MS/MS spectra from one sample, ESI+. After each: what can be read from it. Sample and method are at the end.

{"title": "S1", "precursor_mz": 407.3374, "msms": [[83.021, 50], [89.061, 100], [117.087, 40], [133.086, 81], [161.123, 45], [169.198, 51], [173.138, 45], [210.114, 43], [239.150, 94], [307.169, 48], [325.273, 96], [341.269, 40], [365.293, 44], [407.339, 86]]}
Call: The ion is C22H47O6+. This scan alone may not settle the call. Some main peaks are unassigned, so the spectrum may be mixed. Retention 6.9 min.

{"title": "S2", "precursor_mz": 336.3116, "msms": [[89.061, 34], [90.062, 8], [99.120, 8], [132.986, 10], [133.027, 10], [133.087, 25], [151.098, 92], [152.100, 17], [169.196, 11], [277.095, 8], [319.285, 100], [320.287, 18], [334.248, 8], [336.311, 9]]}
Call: [M+NH4]+ of C18H38O4; a weak lead is Triethylene Glycol Monododecyl Ether, CCCCCCCCCCCCOCCOCCOCCO or something close to it. This scan alone may not settle the call. Confidence 0.56. Retention 6.9 min.
Peak formulas, by exact mass: m/z 336.311 C18H42NO4+ precursor; m/z 319.285 C18H39O4+ (loss of NH3); m/z 169.196 C12H25+
Possible structures for C18H38O4 [M+NH4]+ (probability): Triethylene Glycol Monododecyl Ether, CCCCCCCCCCCCOCCOCCOCCO (0.56); none of these (0.44)

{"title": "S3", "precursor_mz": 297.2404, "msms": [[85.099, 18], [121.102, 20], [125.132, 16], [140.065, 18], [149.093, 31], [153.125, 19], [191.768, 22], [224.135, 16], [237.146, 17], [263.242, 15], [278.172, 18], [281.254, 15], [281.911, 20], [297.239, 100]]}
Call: Ion formula probably C18H33O3+. This scan alone may not settle the call. Some main peaks are unassigned, so the spectrum may be mixed. Retention 6.9 min.

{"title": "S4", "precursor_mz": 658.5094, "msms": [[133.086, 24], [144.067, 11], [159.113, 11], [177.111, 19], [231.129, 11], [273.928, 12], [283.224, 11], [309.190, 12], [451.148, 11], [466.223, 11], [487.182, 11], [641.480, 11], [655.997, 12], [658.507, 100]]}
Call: Ion formula probably C33H72NO11+. Retention 6.9 min.

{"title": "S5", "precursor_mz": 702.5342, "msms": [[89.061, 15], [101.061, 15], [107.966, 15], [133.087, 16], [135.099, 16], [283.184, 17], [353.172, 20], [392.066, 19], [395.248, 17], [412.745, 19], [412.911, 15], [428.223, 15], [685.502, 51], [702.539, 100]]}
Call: Ion formula probably C35H76NO12+. This scan alone may not settle the call. Retention 6.9 min.

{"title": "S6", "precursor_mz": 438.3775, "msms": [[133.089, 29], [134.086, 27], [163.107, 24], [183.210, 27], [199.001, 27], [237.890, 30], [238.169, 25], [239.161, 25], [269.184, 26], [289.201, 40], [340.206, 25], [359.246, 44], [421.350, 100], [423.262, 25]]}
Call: The ion is C23H52NO6+. This scan alone may not settle the call. Some main peaks are unassigned, so the spectrum may be mixed. Retention 6.9 min.

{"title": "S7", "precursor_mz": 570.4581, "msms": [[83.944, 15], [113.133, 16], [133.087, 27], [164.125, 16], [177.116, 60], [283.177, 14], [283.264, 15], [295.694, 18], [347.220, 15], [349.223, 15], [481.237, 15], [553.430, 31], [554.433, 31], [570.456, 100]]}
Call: Ion formula probably C29H64NO9+. Retention 6.9 min.

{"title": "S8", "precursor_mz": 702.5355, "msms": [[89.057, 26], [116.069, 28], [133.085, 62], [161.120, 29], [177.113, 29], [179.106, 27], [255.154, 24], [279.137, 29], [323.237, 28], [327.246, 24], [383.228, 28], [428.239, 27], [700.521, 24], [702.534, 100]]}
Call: Ion formula probably C35H76NO12+. This scan alone may not settle the call. Retention 6.9 min.

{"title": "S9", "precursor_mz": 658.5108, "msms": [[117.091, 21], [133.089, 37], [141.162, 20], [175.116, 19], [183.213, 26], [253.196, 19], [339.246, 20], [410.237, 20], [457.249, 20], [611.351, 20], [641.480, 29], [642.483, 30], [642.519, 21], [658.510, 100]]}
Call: Ion formula probably C33H72NO11+. This scan alone may not settle the call. Retention 7.0 min.

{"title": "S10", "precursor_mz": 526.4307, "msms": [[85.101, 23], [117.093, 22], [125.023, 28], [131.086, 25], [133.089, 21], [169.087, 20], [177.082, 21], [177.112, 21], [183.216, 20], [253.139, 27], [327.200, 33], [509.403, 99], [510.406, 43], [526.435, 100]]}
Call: Ion formula probably C27H60NO8+. This scan alone may not settle the call. Retention 7.0 min.

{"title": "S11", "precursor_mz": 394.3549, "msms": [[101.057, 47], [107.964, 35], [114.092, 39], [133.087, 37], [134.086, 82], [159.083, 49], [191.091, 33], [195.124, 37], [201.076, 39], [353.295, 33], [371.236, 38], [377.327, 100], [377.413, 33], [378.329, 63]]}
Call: The ion is C21H48NO5+. This scan alone may not settle the call. Some main peaks are unassigned, so the spectrum may be mixed. Retention 7.0 min.

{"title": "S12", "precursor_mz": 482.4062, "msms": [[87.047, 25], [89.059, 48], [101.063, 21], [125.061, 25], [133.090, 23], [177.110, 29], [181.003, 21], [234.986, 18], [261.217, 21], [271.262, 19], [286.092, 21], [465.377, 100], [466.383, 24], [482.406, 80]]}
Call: The ion is C25H56NO7+. This scan alone may not settle the call. Some main peaks are unassigned, so the spectrum may be mixed. Retention 7.0 min.

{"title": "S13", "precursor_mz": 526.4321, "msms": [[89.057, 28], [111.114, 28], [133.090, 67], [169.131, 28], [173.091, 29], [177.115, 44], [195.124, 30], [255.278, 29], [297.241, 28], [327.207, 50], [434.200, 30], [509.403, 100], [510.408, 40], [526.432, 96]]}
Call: Ion formula probably C27H60NO8+. This scan alone may not settle the call. Some main peaks are unassigned, so the spectrum may be mixed. Retention 7.0 min.

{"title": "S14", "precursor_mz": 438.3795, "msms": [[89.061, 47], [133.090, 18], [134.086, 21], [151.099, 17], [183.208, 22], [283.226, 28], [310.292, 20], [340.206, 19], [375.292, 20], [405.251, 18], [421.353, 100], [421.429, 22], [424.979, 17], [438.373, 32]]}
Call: The ion is C23H52NO6+. This scan alone may not settle the call. Some main peaks are unassigned, so the spectrum may be mixed. Retention 7.0 min.

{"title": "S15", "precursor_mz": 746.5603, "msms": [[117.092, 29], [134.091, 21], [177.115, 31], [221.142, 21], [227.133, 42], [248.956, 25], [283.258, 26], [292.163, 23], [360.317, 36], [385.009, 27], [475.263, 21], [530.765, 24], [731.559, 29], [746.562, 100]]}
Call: Ion formula probably C37H80NO13+. This scan alone may not settle the call. Some main peaks are unassigned, so the spectrum may be mixed. Retention 7.0 min.

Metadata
Sample origin: Homo sapiens
MS platform: maXis
Method: C18 positive ESI, maXis Q-TOF
Material: skin swab, Arm
Treatment: common beauty products applied
Time: week 6.5
Clinical group: healthy
Study: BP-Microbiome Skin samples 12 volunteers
